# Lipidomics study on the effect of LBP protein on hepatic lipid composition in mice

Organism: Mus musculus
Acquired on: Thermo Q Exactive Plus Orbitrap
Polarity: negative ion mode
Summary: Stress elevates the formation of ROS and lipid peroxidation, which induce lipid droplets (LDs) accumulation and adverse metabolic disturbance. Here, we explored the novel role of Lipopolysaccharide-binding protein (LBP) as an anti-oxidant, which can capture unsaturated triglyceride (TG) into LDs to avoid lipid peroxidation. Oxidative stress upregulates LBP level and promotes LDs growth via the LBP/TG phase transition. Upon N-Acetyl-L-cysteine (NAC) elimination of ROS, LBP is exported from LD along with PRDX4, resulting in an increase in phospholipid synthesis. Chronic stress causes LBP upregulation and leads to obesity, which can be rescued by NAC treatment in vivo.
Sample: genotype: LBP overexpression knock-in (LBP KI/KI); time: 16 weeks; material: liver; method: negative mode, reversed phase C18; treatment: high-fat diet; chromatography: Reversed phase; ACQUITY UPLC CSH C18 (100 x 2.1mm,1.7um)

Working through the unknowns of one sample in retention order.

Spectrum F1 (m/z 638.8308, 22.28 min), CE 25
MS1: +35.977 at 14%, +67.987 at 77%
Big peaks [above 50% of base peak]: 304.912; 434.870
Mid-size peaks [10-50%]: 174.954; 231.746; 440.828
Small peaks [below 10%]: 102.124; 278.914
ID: Likely inorganic or metal-containing ion. (p = 0.80)

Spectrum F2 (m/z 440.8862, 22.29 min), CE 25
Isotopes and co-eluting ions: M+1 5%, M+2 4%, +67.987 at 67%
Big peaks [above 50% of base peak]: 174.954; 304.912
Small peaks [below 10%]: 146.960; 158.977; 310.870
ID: Likely inorganic or metal-containing ion. (p = 0.80)

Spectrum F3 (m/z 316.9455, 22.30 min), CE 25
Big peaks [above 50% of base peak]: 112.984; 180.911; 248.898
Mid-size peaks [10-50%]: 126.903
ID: Likely inorganic or metal-containing ion. (p = 0.80) The spectrum may be mixed.
